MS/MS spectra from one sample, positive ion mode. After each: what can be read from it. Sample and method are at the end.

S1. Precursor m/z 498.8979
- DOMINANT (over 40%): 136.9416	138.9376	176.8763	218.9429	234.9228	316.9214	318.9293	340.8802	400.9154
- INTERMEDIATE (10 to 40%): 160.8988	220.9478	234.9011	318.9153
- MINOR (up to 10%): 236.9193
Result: Reads as inorganic or metal-containing ion. Estimated probability 0.65. Eluted at 0.4 min.

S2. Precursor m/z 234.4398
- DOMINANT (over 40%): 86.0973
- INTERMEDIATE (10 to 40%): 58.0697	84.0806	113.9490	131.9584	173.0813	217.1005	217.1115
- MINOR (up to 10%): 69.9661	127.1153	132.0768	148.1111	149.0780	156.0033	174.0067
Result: No annotation. Eluted at 0.6 min.

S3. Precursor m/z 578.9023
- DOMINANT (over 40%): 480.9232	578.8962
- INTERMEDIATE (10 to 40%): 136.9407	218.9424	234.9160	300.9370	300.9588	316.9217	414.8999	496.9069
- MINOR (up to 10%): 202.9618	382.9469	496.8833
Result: Reads as inorganic or metal-containing ion. Estimated probability 0.80. Eluted at 0.4 min.

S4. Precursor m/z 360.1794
- DOMINANT (over 40%): 163.0751 [C10H11O2+]
- INTERMEDIATE (10 to 40%): 105.0345	343.1539 [C20H23O5+ loss of NH3]	360.1771 [precursor]
- MINOR (up to 10%): 77.0398
Result: Tentatively Di(propylene glycol) dibenzoate, CC(COCC(C)OC(=O)c1ccccc1)OC(=O)c1ccccc1 or a related isomer (C20H22O5, [M+NH4]+). Estimated probability 0.58. Eluted at 0.9 min.
Chance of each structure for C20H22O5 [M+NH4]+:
Di(propylene glycol) dibenzoate, CC(COCC(C)OC(=O)c1ccccc1)OC(=O)c1ccccc1 (0.40)
3-(3-benzoyloxypropoxy)propyl benzoate, O=C(OCCCOCCCOC(=O)c1ccccc1)c1ccccc1 (0.08)
2-(2-benzoyloxypropoxy)propyl benzoate, CC(COC(=O)c1ccccc1)OCC(C)OC(=O)c1ccccc1 (0.04)
2-(1-benzoyloxypropan-2-yloxy)propyl benzoate, CC(COC(=O)c1ccccc1)OC(C)COC(=O)c1ccccc1 (0.03)
none of these (0.45)

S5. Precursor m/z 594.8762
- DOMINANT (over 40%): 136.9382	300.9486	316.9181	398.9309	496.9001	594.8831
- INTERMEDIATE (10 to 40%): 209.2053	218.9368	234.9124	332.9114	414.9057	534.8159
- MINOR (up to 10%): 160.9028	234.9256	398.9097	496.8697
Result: Reads as inorganic or metal-containing ion. Estimated probability 0.80. Eluted at 0.4 min.

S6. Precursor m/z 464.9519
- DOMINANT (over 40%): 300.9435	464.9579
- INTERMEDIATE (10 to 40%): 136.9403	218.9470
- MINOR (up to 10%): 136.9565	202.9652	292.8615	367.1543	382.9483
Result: Reads as inorganic or metal-containing ion. Estimated probability 0.80. Eluted at 0.4 min.

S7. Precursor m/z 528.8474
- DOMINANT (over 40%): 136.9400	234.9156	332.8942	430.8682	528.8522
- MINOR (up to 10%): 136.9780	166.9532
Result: Reads as inorganic or metal-containing ion. Estimated probability 0.80. Eluted at 0.4 min.

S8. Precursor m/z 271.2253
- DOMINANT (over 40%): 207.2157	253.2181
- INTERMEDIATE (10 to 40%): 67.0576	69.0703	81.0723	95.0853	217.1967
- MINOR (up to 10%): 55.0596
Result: Ion formula C16H31O3+; adduct and structure open. This scan alone may not settle the call. Eluted at 0.7 min.

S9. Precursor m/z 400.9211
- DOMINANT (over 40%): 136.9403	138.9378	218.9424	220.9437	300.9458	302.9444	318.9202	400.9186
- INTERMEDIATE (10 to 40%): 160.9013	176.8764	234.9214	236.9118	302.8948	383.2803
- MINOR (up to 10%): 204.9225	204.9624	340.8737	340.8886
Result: Reads as inorganic or metal-containing ion. Estimated probability 0.80. Eluted at 0.4 min.

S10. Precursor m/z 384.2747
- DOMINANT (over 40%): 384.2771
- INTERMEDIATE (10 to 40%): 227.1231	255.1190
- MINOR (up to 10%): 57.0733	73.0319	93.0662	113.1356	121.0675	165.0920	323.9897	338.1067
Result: Tentative composition C21H38NO5+. This scan alone may not settle the call. Eluted at 1.0 min.

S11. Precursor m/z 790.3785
- DOMINANT (over 40%): 387.1807 [C22H27O6+]	414.2159	415.2186 [C17H35O11+]
- INTERMEDIATE (10 to 40%): 404.2093 [C22H30NO6+]
- MINOR (up to 10%): 105.0716	121.0667	267.1238 [C14H19O5+]	790.3872 [precursor]
Result: Tentative composition C44H56NO12+. Another ion of the same compound would help confirm this. Estimated probability 0.71. Eluted at 0.6 min.

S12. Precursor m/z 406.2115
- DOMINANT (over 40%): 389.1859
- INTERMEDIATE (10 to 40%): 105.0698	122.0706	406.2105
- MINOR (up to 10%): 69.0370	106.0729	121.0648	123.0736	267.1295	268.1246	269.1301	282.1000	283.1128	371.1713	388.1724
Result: Tentative composition C22H30NO6+. What was isolated is the M+2 isotope of that ion. Eluted at 0.5 min.

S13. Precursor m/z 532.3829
- DOMINANT (over 40%): 515.3572 [C28H51O8+ loss of NH3]	532.3820 [precursor]
- INTERMEDIATE (10 to 40%): 403.2338 [C20H35O8+ (piece *c1ccc(OCCOCCOCCOCCOCCOCCOCCO)cc1)]
- MINOR (up to 10%): 89.0612	121.0648 [C8H9O+]	133.0870	165.0919 [C10H13O2+]	177.1125	209.1174 [C12H17O3+]	233.1916	253.1434	277.2175 [C18H29O2+ (piece *CCOCCOc1ccc(C(C)(C)CC(C)(C)C)cc1)]	321.2477
Result: [M+NH4]+ of C28H50O8, probably CC(C)(C)CC(C)(C)c1ccc(OCCOCCOCCOCCOCCOCCOCCO)cc1. Likely class: Benzene and substituted derivatives. Estimated probability 0.73. Eluted at 1.0 min.
Chance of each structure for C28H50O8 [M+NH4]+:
CC(C)(C)CC(C)(C)c1ccc(OCCOCCOCCOCCOCCOCCOCCO)cc1 (0.73)
CCCCCC(C)(C)c1ccc(OCCOCCOCCOCCOCCOCCOCCO)cc1 (0.03)
none of these (0.24)

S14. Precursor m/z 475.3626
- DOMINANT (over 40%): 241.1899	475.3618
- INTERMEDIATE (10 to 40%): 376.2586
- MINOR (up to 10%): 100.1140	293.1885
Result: Tentative formulas, best first: C27H47N4O3+ (score 0.12, explains 77%). Eluted at 0.7 min.

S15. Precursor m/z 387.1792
- DOMINANT (over 40%): 105.0699 [C8H9+]	387.1803 [precursor]
- INTERMEDIATE (10 to 40%): 121.0655 [C8H9O+]
- MINOR (up to 10%): 69.0367	77.0411	79.0564	93.0699 [C7H9+]	103.0572	119.0503	129.0548 [C6H9O3+]	147.0630	263.0952	267.1219 [C14H19O5+]	281.1021 [C14H17O6+]
Result: Likely formula C22H26O6 ([M+H]+, ion C22H27O6+). Estimated probability 0.90. Eluted at 0.6 min.
Chance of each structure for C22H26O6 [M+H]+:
Cc1ccc(C2OC3COC(c4ccc(C)cc4)OC3C(C(O)CO)O2)cc1 (0.51)
Cc1ccc(C2OCC(C3OC(c4ccc(C)cc4)OC3C(O)CO)O2)cc1 (0.05)
Cc1ccc(C2OCC(C(O)C(O)C3COC(c4ccc(C)cc4)O3)O2)cc1 (0.04)
none of these (0.40)

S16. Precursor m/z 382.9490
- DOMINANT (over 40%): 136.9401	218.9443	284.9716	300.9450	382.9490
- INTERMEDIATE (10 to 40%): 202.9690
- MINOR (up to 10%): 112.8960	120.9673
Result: Reads as inorganic or metal-containing ion. Estimated probability 0.80. Eluted at 0.4 min.

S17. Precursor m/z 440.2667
- DOMINANT (over 40%): 180.9807 [C4H5O6S+]	423.2400 [C20H39O7S+ loss of NH3]	440.2656 [precursor]
- INTERMEDIATE (10 to 40%): 71.0860 [C5H11+]	198.9924	311.1184
- MINOR (up to 10%): 57.0721	99.0084 [C4H3O3+]	113.1324 [C8H17+ (piece *CC(CC)CCCC)]	113.1421	117.0229	134.9778	162.9690 [C4H3O5S+]
Result: [M+NH4]+ of C20H38O7S, probably Docusate, CCCCC(CC)COC(=O)CC(C(=O)OCC(CC)CCCC)S(=O)(=O)O. Likely class: Fatty Acyls. Estimated probability 0.77. Eluted at 1.0 min.
Chance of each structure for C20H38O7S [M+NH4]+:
Docusate, CCCCC(CC)COC(=O)CC(C(=O)OCC(CC)CCCC)S(=O)(=O)O (0.77)
1,4-dioctoxy-1,4-dioxobutane-2-sulfonic acid, CCCCCCCCOC(=O)CC(C(=O)OCCCCCCCC)S(=O)(=O)O (0.04)
none of these (0.19)

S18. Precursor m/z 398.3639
- DOMINANT (over 40%): 100.1120 [C6H14N+]	398.3643 [precursor]
- INTERMEDIATE (10 to 40%): 83.0854 [C6H11+]	88.1101	269.1006	381.2946
- MINOR (up to 10%): 55.0565	73.0293 [C3H5O2+]
Result: Tentative composition C24H48NO3+. This scan alone may not settle the call. Estimated probability 0.82. Eluted at 0.9 min.

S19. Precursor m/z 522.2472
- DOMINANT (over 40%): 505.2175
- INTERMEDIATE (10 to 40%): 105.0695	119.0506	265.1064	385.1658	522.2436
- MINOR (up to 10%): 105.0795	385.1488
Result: By mass alone: 105.0695 C8H9+. Tentative formulas, best first: C28H35F3NO5+ (score 0.20, explains 95%). Eluted at 1.0 min.

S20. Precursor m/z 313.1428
- DOMINANT (over 40%): 91.0553 [C7H7+]	149.0229 [C8H5O3+]	313.1445 [precursor]
- INTERMEDIATE (10 to 40%): 205.0861 [C12H13O3+]
- MINOR (up to 10%): 65.0414	239.0750
Result: [M+H]+ of C19H20O4; probably Benzyl butyl phthalate, CCCCOC(=O)c1ccccc1C(=O)OCc1ccccc1 or a near isomer. Likely class: Benzene and substituted derivatives. Estimated probability 0.81. Eluted at 1.0 min.
Chance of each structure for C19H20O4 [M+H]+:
Benzyl butyl phthalate, CCCCOC(=O)c1ccccc1C(=O)OCc1ccccc1 (0.45)
none of these (0.55)

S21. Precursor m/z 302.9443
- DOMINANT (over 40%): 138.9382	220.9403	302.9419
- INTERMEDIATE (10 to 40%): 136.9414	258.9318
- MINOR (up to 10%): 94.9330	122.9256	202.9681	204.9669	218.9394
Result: Reads as inorganic or metal-containing ion. Estimated probability 0.80. Eluted at 0.4 min.

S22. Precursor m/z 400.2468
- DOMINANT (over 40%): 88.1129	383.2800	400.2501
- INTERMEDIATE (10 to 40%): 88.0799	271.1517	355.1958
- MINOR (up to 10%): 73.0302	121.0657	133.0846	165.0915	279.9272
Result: By mass alone: 121.0657 C8H9O+, 88.1129 C5H14N+. Eluted at 1.0 min.

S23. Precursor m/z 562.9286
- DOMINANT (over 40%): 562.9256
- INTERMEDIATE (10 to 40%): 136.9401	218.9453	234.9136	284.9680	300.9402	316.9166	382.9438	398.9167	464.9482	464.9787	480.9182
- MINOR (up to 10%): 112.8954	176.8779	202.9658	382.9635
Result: Reads as inorganic or metal-containing ion. Estimated probability 0.80. Eluted at 0.4 min.

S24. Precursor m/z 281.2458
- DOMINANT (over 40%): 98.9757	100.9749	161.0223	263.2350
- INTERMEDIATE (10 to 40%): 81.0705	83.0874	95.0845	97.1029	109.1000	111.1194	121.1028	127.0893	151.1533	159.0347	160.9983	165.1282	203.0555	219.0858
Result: By mass alone: 81.0705 C6H9+. Eluted at 0.8 min.

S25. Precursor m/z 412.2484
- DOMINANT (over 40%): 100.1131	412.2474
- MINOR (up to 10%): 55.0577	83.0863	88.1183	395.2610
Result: By mass alone: 100.1131 C6H14N+, 83.0863 C6H11+. Tentative formulas, best first: C25H34NO4+ (score 0.14, explains 64%). Eluted at 1.0 min.

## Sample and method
Source: Homo sapiens
Study design: Study of how chronic exercise training and an acute exercise session affect metabolic risk factors and adipose tissue in overweight adults. Adipose tissue was sampled before and one hour after a 1 h exercise session. Pooled plasma, lipid standards and experiment pools serve as controls.
Sample metadata: treatment: before acute exercise; material: subcutaneous adipose tissue; method: QTOF positive mode
Project: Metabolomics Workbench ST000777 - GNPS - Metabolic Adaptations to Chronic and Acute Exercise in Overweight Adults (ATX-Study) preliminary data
Keywords: Metabolomics Workbench, ST000777, MS analysis
